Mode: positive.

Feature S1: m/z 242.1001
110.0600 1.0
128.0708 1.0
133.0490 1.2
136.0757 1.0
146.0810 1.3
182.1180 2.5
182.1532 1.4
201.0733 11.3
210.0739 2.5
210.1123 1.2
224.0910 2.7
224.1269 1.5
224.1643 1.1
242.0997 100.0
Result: Mass differences fit CH4O to 210.0739. Ion formula probably C9H17NNaO5+. Estimated probability 0.57. It comes off at 70 s.

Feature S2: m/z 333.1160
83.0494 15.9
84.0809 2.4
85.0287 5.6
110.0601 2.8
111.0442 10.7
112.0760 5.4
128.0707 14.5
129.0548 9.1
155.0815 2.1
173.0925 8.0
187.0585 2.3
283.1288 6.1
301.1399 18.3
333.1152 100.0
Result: Mass differences fit C6H10O4 to 187.0585. Fragments with one fitting formula: 173.0925 C7H13N2O3+, 129.0548 C6H9O3+, 128.0707 C6H10NO2+, 111.0442 C6H7O2+, 83.0494 C5H7O+. It comes off at 72 s.

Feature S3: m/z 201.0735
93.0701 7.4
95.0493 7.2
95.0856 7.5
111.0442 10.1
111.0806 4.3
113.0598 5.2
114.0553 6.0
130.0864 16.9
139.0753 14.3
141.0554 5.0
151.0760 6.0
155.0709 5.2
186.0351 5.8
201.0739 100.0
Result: Ion formula probably C7H14NaO5+. It comes off at 76 s.

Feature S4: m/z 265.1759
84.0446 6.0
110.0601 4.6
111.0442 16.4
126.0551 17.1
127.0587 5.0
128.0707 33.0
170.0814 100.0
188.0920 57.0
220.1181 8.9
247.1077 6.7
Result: Likely formula C11H21NO5 ([M+NH4]+, ion C11H25N2O5+). Estimated probability 0.84. It comes off at 81 s.

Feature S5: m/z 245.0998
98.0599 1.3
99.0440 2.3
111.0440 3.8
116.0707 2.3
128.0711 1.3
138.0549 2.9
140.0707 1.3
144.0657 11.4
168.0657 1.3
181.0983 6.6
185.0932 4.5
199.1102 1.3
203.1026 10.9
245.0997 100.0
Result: Ion formula probably C9H18NaO6+. A better scan would help confirm this. It comes off at 87 s.

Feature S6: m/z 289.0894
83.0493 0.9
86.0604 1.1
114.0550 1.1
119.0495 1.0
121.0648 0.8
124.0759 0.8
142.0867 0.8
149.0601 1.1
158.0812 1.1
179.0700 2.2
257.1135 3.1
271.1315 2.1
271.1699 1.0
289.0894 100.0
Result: Composition C10H18NaO8+; not identified further. This ion alone may not settle the call. It comes off at 87 s.

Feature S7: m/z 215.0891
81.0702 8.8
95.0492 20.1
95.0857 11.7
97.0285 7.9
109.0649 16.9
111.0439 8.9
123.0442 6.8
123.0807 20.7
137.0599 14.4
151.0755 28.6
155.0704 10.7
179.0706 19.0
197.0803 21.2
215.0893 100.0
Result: Likely formula C8H16O5 ([M+Na]+, ion C8H16NaO5+). A better scan would help confirm this. Estimated probability 0.79. It comes off at 89 s.

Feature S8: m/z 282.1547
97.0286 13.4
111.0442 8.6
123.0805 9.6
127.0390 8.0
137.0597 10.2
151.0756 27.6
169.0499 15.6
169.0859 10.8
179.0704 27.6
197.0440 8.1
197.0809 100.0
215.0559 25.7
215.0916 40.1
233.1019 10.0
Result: Ion formula probably C11H24NO7+. Estimated probability 0.76. It comes off at 93 s.

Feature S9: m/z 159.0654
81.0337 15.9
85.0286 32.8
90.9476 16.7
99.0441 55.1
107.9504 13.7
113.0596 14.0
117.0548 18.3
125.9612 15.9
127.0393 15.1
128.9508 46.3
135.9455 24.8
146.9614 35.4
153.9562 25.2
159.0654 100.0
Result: Mass differences fit CH4O to 127.0393, C2H2O to 117.0548, CH2O2 to 113.0596, C2H4O2 to 99.0441. Likely formula C7H10O4 ([M+H]+, ion C7H11O4+). It comes off at 94 s.

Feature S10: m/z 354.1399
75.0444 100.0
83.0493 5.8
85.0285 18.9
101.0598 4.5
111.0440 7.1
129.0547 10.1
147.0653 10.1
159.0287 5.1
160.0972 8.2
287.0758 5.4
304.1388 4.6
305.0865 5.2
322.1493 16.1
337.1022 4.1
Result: Tentatively COC1OC(C)C(O)C(O)C1OC1OC(C(=O)O)=CC(O)C1O or a related isomer (C13H20O10, [M+NH4]+). Estimated probability 0.50. It comes off at 97 s.

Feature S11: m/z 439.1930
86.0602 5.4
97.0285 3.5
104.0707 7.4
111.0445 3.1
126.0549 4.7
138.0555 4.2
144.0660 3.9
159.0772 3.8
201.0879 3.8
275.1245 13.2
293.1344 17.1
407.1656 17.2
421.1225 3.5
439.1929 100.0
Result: Mass differences fit CH4O to 407.1656, C6H10O4 to 293.1344. Likely formula C17H30N2O11 ([M+H]+, ion C17H31N2O11+). Estimated probability 0.70. It comes off at 99 s.

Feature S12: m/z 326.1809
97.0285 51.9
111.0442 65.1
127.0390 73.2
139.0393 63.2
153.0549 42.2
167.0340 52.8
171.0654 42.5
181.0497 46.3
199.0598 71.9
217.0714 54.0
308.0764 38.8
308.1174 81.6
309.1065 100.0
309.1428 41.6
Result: Ion formula probably C13H28NO8+. This spectrum alone may not be enough to confirm it. Estimated probability 0.77. It comes off at 100 s.
Ranked candidates for C13H27NO8 [M+H]+: 0.47 NC(=O)OCCOCCOCCOCCOCCOCCO | 0.53 other

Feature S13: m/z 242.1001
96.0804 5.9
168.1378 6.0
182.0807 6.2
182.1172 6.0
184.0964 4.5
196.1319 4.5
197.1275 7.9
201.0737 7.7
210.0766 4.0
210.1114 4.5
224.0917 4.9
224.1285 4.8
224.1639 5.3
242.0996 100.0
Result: Composition C9H17NNaO5+; not identified further. This ion alone may not settle the call. It comes off at 105 s.

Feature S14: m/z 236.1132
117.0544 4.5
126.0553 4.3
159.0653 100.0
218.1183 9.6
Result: Likely triacetin, CC(=O)OCC(COC(C)=O)OC(C)=O (C9H14O6, [M+NH4]+). Estimated probability 0.79. It comes off at 113 s.
Ranked candidates for C9H14O6 [M+NH4]+: 0.79 triacetin, CC(=O)OCC(COC(C)=O)OC(C)=O | 0.04 1,1-diacetyloxypropan-2-yl acetate, CC(=O)OC(C)C(OC(C)=O)OC(C)=O | 0.17 other

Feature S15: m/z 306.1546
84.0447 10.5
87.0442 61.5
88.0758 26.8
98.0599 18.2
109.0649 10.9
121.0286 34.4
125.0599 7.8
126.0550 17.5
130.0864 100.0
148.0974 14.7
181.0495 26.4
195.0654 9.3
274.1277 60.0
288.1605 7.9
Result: Mass differences fit CH4O to 274.1277. Fragments with one fitting formula: 130.0864 C6H12NO2+, 126.0550 C6H8NO2+, 98.0599 C5H8NO+, 88.0758 C4H10NO+, 87.0442 C4H7O2+. Tentative formulas, best first: C13H24NO7+ (84% of fragment height). It comes off at 114 s.

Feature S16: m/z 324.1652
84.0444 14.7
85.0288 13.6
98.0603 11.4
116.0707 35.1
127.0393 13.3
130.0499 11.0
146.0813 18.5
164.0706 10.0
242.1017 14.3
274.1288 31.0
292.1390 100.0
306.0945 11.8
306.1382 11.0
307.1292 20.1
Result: Mass differences fit CH4O to 292.1390. Fragments with one fitting formula: 146.0813 C6H12NO3+, 116.0707 C5H10NO2+, 98.0603 C5H8NO+, 85.0288 C4H5O2+, 84.0444 C4H6NO+. Tentative formulas, best first: C13H26NO8+ (82% of fragment height). It comes off at 116 s.

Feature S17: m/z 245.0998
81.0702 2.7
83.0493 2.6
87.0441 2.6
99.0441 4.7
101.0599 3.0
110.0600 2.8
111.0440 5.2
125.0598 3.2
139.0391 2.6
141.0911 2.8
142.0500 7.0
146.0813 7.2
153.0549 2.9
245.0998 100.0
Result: Ion formula probably C9H18NaO6+. Estimated probability 0.89. It comes off at 117 s.

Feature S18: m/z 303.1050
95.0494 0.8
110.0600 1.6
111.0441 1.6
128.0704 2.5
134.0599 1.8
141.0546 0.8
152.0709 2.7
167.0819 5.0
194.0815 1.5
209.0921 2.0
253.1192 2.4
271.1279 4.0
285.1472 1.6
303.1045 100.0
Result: Ion formula probably C11H20NaO8+. This ion alone may not settle the call. It comes off at 118 s.

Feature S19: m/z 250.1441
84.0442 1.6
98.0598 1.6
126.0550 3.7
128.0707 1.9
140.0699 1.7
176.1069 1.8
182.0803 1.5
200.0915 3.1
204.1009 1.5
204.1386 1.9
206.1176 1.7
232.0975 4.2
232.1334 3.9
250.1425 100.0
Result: Mass differences fit H2O to 232.1334, CH2O2 to 204.1386, C5H8 to 182.0803. Fragments with one fitting formula: 128.0707 C6H10NO2+, 126.0550 C6H8NO2+, 84.0442 C4H6NO+. Often a marker: 84.0442 (glutamate or glutamine fragment); isomers are possible. It comes off at 119 s.

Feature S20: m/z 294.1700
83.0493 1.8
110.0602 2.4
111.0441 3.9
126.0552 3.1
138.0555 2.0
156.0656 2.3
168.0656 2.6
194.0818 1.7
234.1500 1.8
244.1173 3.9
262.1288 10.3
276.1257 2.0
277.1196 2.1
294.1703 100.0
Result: Ion formula probably C16H24NO4+. A better scan would help confirm this. Estimated probability 0.77. It comes off at 120 s.

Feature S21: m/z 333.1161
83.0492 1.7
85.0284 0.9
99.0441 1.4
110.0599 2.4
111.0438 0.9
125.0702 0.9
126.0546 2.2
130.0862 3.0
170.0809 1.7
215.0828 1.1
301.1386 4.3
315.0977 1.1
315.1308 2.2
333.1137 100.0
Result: Fragments with one fitting formula: 130.0862 C6H12NO2+, 111.0438 C6H7O2+, 110.0599 C6H8NO+, 99.0441 C5H7O2+, 83.0492 C5H7O+. It comes off at 121 s.

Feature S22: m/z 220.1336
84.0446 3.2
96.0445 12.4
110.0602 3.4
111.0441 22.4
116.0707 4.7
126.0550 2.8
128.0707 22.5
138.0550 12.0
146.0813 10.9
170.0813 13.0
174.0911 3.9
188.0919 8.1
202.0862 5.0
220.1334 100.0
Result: Mass differences fit C2H6O to 174.0911. Likely formula C13H17NO2 ([M+H]+, ion C13H18NO2+). Estimated probability 0.79. It comes off at 123 s.

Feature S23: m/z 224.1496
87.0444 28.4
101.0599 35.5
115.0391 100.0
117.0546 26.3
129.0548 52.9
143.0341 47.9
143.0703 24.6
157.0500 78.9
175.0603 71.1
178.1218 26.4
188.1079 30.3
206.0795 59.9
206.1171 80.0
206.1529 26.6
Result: Ion formula probably C9H22NO5+. This spectrum alone may not be enough to confirm it. It comes off at 124 s.

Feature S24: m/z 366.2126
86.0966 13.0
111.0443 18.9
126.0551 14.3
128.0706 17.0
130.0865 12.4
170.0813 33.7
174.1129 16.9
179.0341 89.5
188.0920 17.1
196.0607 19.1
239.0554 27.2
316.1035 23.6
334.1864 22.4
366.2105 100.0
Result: Mass differences fit CH4O to 334.1864. Fragments with one fitting formula: 174.1129 C8H16NO3+, 128.0706 C6H10NO2+, 126.0551 C6H8NO2+, 111.0443 C6H7O2+, 86.0966 C5H12N+. It comes off at 129 s.

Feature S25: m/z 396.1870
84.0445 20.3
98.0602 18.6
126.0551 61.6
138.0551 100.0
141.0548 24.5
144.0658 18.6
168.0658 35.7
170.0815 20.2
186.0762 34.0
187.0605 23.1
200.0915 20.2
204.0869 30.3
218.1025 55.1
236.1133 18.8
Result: Tentatively COC1OC(C)C(OC2OC(CO)C(O)C(OC)C2NC(C)=O)C(O)C1O or a related isomer (C16H29NO10, [M+H]+). Likely class: Organooxygen compounds. Estimated probability 0.50. It comes off at 129 s.

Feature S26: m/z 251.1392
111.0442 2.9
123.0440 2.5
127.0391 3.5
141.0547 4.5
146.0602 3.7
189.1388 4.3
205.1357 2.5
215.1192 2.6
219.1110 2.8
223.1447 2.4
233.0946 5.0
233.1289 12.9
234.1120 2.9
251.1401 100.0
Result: Mass differences fit NH3 to 234.1120, H2O to 233.1289, CO to 223.1447, 2 H2O to 215.1192. Composition C13H19N2O3+; not identified further. A better scan would help confirm this. Estimated probability 0.91. It comes off at 132 s.

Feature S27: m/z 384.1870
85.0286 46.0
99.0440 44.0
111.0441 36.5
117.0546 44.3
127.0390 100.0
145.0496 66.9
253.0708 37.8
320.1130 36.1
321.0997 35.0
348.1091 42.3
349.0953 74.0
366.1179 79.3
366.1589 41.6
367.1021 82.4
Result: Fragments with one fitting formula: 145.0496 C6H9O4+, 127.0390 C6H7O3+, 117.0546 C5H9O3+, 99.0440 C5H7O2+, 85.0286 C4H5O2+. It comes off at 142 s.

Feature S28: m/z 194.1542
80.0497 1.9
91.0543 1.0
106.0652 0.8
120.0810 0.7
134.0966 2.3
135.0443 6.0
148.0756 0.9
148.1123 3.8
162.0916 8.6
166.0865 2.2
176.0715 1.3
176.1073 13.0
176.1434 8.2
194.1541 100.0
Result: Mass differences fit H2O to 176.1434, C2H6O to 148.1123. Likely formula C12H19NO ([M+H]+, ion C12H20NO+). It comes off at 144 s.

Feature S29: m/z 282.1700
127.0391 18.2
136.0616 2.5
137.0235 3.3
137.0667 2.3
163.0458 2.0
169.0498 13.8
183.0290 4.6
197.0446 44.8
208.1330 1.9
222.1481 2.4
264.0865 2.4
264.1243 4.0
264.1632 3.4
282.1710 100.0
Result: Composition C15H24NO4+; not identified further. It comes off at 145 s.

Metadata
Species named by the depositors: Coral reef
Material: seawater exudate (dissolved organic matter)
Setting: coral reef, Mo'orea (mesocosm incubation)
Project: IIN - Coral Reef Metabolites Moorea
MassIVE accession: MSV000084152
